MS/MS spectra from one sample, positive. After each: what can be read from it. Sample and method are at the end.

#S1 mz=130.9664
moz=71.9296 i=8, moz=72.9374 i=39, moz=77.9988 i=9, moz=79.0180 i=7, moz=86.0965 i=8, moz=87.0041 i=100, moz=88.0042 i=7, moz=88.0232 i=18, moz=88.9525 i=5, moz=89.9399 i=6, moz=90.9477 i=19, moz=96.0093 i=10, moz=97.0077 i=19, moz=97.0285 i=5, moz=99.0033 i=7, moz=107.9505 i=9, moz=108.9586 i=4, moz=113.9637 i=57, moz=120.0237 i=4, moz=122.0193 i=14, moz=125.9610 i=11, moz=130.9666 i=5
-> Likely iron adduct ion: FeC2H5NO2+. Estimated probability 0.97. Retention time: 1.6 min.

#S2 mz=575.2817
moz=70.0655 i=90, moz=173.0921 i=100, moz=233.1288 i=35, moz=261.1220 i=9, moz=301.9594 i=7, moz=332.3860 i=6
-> By mass alone: 173.0921 C7H13N2O3+, 70.0655 C4H8N+. Commonly read as 70.0655 (proline immonium), though other structures fit. Retention time: 1.9 min.

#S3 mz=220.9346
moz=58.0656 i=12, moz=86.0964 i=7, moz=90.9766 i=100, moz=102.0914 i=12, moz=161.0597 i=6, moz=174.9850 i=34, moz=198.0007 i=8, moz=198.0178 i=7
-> Unknown. Retention time: 2.0 min.

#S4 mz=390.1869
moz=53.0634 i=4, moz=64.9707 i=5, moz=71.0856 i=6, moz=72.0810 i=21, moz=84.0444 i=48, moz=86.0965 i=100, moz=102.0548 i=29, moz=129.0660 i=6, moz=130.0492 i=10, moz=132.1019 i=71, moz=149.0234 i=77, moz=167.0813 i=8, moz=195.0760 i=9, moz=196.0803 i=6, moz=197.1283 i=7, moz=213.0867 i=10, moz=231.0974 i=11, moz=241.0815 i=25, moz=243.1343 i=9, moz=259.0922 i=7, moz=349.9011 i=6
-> Fragments: 241.0815 C10H13N2O5+, 149.0234 C8H5O3+, 132.1019 C6H14NO2+, 102.0548 C4H8NO2+, 86.0965 C5H12N+, 84.0444 C4H6NO+. [M+H]+ of C16H27N3O8; a weak lead is Glu-Glu-Leu, CC(C)CC(NC(=O)C(CCC(=O)O)NC(=O)C(N)CCC(=O)O)C(=O)O or something close to it. Likely class: Polypeptides. Estimated probability 0.52. Retention time: 1.0 min.
Structure candidates for C16H27N3O8 [M+H]+, most likely first: 0.34 Glu-Glu-Leu, CC(C)CC(NC(=O)C(CCC(=O)O)NC(=O)C(N)CCC(=O)O)C(=O)O; 0.10 Glu-Glu-Ile, CCC(C)C(NC(=O)C(CCC(=O)O)NC(=O)C(N)CCC(=O)O)C(=O)O; 0.56 not listed

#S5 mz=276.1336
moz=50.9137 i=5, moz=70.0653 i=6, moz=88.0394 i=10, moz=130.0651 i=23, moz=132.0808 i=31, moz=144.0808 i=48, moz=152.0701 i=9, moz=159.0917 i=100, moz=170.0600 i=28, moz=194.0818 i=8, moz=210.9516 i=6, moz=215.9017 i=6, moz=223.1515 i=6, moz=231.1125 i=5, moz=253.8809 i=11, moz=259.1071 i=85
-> Peaks explained: 259.1071 C14H15N2O3+, 159.0917 C10H11N2+, 144.0808 C10H10N+, 132.0808 C9H10N+. [M+H]+ of C14H17N3O3; probably tryptophylalanine, CC(NC(=O)C(N)Cc1c[nH]c2ccccc12)C(=O)O or a near isomer. Likely class: Carboxylic acids and derivatives. Estimated probability 0.74. Retention time: 1.1 min.
Structure candidates for C14H17N3O3 [M+H]+, most likely first: 0.74 tryptophylalanine, CC(NC(=O)C(N)Cc1c[nH]c2ccccc12)C(=O)O; 0.26 not listed

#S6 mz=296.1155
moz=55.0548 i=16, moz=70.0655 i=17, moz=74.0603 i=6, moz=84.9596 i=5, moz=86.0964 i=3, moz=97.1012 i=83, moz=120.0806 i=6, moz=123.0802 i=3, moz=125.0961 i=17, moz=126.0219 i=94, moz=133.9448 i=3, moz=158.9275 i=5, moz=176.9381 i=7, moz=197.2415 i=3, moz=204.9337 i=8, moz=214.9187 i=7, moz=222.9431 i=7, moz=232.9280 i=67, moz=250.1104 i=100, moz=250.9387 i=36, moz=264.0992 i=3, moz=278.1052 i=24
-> Assigned ions: 278.1052 C11H20NO5S+, 250.1104 C10H20NO4S+, 126.0219 C2H8NO3S+, 125.0961 C8H13O+, 97.1012 C7H13+, 70.0655 C4H8N+. C11H22NO6S+; most likely C11H21NO6S as [M+H]+. No structure assigned. Likely class: Fatty Acyls. Estimated probability 0.78. Retention time: 2.1 min.
Structure candidates for C11H21NO6S [M+H]+, most likely first: 0.13 CC(CCCC(C)C(=O)NCCS(=O)(=O)O)C(=O)O (in silico); 0.87 not listed

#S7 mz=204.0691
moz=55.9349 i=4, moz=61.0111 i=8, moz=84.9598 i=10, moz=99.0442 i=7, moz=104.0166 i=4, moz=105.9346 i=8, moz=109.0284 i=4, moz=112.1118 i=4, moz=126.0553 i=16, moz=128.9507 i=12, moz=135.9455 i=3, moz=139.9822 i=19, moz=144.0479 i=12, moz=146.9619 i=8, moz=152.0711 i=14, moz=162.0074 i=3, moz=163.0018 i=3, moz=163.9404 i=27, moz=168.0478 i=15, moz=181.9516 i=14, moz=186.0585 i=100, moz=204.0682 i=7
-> Ion formula probably C8H14NO3S+. The call may need more than this one scan. Estimated probability 0.80. Retention time: 1.2 min.

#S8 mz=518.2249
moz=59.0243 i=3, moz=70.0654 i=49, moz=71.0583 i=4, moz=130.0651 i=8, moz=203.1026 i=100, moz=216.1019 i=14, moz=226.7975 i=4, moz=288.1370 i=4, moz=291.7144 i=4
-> Fragments: 216.1019 C13H14NO2+, 203.1026 C8H15N2O4+, 130.0651 C9H8N+, 70.0654 C4H8N+. Ion formula probably C24H32N5O8+. Estimated probability 0.66. Retention time: 2.1 min.
Structure candidates for C24H31N5O8 [M+H]+, most likely first: 0.11 NC(CCC(=O)O)C(=O)NC(Cc1c[nH]c2ccccc12)C(=O)N1CCCC1C(=O)NC(CO)C(=O)O (in silico); 0.03 NC(CCC(=O)NC(Cc1c[nH]c2ccccc12)C(=O)N1CCCC1C(=O)NC(CO)C(=O)O)C(=O)O (in silico); 0.86 not listed

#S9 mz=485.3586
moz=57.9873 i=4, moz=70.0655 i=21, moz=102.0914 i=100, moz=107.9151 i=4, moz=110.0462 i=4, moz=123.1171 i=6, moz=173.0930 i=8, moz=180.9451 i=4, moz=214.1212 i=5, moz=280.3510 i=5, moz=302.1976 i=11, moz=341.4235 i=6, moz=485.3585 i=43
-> C26H49N2O6+; most likely C26H48N2O6 as [M+H]+. No structure assigned. Estimated probability 0.89. Retention time: 2.0 min.
Structure candidates for C26H48N2O6 [M+H]+, most likely first: 0.45 CC1(C)CC(OC(=O)CCC(=O)OC2CC(C)(C)N(CCO)C(C)(C)C2)CC(C)(C)N1CCO; 0.09 CC1(C)CC(C(CC(=O)O)(C(=O)O)C2CC(C)(C)N(CCO)C(C)(C)C2)CC(C)(C)N1CCO; 0.09 CCON1C(C)(C)CC(OC(=O)CCC(=O)OC2CC(C)(C)N(OCC)C(C)(C)C2)CC1(C)C; 0.06 CON1C(C)(C)CC(OC(=O)CCCCC(=O)OC2CC(C)(C)N(OC)C(C)(C)C2)CC1(C)C; 0.04 CC(O)N1C(C)(C)CC(OC(=O)CCC(=O)OC2CC(C)(C)N(C(C)O)C(C)(C)C2)CC1(C)C; 0.27 not listed

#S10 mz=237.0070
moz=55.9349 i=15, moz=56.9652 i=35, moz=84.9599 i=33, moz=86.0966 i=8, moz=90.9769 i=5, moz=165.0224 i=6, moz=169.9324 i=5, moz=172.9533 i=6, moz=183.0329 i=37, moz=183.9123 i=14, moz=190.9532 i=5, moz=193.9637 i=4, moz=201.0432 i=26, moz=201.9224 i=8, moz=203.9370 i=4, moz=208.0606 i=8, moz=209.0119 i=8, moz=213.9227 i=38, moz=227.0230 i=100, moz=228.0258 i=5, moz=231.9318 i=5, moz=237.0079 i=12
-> Reads as inorganic or metal-containing ion. Estimated probability 0.80. Retention time: 1.5 min.

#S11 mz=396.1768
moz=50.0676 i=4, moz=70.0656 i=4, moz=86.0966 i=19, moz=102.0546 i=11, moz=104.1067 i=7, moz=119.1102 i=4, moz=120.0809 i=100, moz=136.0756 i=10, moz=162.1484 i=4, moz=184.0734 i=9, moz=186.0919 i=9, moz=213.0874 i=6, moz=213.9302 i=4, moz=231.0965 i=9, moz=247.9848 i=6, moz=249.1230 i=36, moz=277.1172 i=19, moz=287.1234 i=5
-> Fragments: 249.1230 C13H17N2O3+, 186.0919 C12H12NO+, 136.0756 C8H10NO+, 120.0809 C8H10N+, 102.0546 C4H8NO2+, 86.0966 C5H12N+. [M+H]+ of C18H25N3O7; a weak lead is Phe-Glu-Thr, CC(O)C(NC(=O)C(CCC(=O)O)NC(=O)C(N)Cc1ccccc1)C(=O)O or something close to it. Estimated probability 0.52. Retention time: 1.2 min.
Structure candidates for C18H25N3O7 [M+H]+, most likely first: 0.40 Phe-Glu-Thr, CC(O)C(NC(=O)C(CCC(=O)O)NC(=O)C(N)Cc1ccccc1)C(=O)O; 0.20 Glu-Phe-Thr, CC(O)C(NC(=O)C(Cc1ccccc1)NC(=O)C(N)CCC(=O)O)C(=O)O; 0.40 not listed

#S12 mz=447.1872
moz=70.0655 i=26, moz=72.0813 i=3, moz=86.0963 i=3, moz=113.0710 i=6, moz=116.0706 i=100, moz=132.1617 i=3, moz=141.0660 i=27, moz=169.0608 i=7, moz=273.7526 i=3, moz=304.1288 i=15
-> Peaks explained: 141.0660 C6H9N2O2+, 116.0706 C5H10NO2+, 70.0655 C4H8N+. Ion formula probably C21H27N4O7+. Estimated probability 0.82. Retention time: 1.9 min.

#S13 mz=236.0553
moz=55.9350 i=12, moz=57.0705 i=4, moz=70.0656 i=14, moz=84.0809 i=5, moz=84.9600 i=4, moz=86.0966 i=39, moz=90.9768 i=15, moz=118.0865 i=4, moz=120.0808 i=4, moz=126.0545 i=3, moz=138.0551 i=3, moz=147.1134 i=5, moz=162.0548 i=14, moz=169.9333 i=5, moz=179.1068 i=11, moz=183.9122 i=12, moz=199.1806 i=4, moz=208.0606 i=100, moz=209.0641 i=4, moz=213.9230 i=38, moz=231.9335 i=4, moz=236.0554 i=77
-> Ion formula probably C11H10NO5+. The call may need more than this one scan. Retention time: 1.4 min.

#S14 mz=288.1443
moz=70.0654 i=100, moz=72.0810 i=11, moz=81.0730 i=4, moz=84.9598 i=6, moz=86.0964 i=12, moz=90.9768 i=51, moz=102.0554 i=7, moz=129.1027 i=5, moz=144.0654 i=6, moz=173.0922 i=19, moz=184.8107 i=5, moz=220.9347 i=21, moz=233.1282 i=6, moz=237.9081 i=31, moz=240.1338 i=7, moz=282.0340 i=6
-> By mass alone: 144.0654 C6H10NO3+, 102.0554 C4H8NO2+, 86.0964 C5H12N+, 72.0810 C4H10N+, 70.0654 C4H8N+. Commonly read as 70.0654 (proline immonium), though other structures fit. Retention time: 2.0 min.

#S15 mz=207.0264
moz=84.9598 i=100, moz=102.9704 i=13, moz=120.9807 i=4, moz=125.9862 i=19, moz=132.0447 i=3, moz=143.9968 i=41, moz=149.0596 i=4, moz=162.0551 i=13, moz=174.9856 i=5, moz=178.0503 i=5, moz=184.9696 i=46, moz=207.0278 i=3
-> Ion formula probably C8H8NaO5+. This ion alone may not settle the call. Much of the strong signal is not assigned to this ion. Retention time: 1.4 min.

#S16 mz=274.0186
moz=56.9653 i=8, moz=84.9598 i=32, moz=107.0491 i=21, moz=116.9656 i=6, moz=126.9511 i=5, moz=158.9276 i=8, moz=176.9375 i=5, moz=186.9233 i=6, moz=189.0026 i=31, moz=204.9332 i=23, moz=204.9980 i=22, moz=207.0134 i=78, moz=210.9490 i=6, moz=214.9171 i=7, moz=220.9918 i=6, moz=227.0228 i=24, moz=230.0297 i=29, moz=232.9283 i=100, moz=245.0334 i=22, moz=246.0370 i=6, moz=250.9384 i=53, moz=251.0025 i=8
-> Neutral losses: CO2 to 230.0297. Retention time: 1.5 min.

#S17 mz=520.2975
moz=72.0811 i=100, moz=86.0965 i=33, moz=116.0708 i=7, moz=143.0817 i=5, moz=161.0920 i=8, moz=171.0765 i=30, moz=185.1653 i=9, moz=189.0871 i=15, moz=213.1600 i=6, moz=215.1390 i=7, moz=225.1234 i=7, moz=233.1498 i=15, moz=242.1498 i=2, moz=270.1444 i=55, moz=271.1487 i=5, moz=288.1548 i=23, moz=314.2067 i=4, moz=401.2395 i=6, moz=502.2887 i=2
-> Main product ions: 270.1444 C12H20N3O4+, 171.0765 C7H11N2O3+, 86.0965 C5H12N+, 72.0811 C4H10N+. [M+H]+ of C22H41N5O9; a weak lead is Seryl-Threonyl-Valyl-Leucyl-Threonine, CC(C)CC(NC(=O)C(NC(=O)C(NC(=O)C(N)CO)C(C)O)C(C)C)C(=O)NC(C(=O)O)C(C)O or something close to it. Likely class: Carboxylic acids and derivatives. Estimated probability 0.52. Retention time: 1.8 min.
Structure candidates for C22H41N5O9 [M+H]+, most likely first: 0.52 Seryl-Threonyl-Valyl-Leucyl-Threonine, CC(C)CC(NC(=O)C(NC(=O)C(NC(=O)C(N)CO)C(C)O)C(C)C)C(=O)NC(C(=O)O)C(C)O; 0.48 not listed

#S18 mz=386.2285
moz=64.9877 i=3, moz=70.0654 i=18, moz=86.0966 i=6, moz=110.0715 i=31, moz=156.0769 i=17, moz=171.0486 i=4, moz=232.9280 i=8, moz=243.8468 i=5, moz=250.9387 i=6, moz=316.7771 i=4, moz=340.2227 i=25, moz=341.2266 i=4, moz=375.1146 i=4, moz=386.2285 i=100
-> Assigned ions: 340.2227 C17H30N3O4+, 156.0769 C6H10N3O2+, 110.0715 C5H8N3+, 70.0654 C4H8N+. Ion formula probably C18H32N3O6+. Estimated probability 0.60. Retention time: 1.7 min.

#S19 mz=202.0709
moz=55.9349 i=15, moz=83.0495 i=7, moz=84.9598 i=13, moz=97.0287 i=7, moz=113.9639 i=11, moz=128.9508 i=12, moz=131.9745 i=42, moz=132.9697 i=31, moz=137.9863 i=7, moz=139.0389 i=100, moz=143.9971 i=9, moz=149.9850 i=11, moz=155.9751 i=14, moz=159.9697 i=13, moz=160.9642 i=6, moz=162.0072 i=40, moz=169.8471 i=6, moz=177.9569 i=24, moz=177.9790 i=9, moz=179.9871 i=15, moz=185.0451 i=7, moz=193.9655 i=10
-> Fragments: 139.0389 C7H7O3+, 83.0495 C5H7O+. Composition C8H12NO5+; not identified further. Much of the strong signal is not assigned to this ion. Retention time: 1.4 min.

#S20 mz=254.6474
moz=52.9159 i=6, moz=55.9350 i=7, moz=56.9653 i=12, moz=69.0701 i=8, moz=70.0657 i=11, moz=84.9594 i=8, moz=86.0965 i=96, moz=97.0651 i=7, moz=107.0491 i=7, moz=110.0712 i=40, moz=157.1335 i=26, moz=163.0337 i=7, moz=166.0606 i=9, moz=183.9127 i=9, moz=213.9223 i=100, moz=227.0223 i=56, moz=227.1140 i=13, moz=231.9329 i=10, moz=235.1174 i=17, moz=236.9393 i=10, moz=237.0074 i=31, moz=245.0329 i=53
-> Unassigned. Retention time: 1.5 min.

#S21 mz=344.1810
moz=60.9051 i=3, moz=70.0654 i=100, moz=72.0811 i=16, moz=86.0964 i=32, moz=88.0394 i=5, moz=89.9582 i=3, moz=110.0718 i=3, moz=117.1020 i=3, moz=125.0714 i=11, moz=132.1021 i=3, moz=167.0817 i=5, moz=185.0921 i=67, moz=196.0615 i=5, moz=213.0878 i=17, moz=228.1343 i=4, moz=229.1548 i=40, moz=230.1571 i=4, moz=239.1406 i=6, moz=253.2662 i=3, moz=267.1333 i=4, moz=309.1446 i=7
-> Assigned ions: 185.0921 C8H13N2O3+, 70.0654 C4H8N+. [M+H]+ of C15H25N3O6; a weak lead is Asp-Pro-Ile, CCC(C)C(NC(=O)C1CCCN1C(=O)C(N)CC(=O)O)C(=O)O or something close to it. Estimated probability 0.52. Retention time: 1.1 min.
Structure candidates for C15H25N3O6 [M+H]+, most likely first: 0.24 Asp-Pro-Ile, CCC(C)C(NC(=O)C1CCCN1C(=O)C(N)CC(=O)O)C(=O)O; 0.16 Asp-Pro-Leu, CC(C)CC(NC(=O)C1CCCN1C(=O)C(N)CC(=O)O)C(=O)O; 0.60 not listed

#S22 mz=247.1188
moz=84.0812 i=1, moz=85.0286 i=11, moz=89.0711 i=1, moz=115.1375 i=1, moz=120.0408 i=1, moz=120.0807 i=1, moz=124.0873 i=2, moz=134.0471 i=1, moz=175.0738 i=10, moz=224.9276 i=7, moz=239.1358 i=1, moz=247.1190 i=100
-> By mass alone: 124.0873 C6H10N3+, 120.0807 C8H10N+, 89.0711 C3H9N2O+, 85.0286 C4H5O2+, 84.0812 C5H10N+. Retention time: 1.4 min.

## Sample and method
Organism or sample type: Mus musculus
MS platform: Q Exactive
Preparation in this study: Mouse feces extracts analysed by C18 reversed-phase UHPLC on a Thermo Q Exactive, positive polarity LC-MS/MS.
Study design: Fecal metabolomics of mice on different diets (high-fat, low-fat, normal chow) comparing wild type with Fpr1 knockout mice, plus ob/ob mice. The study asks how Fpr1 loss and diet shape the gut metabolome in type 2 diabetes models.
Material: feces
Medium: high-fat diet
Dataset: SEED - Fpr1
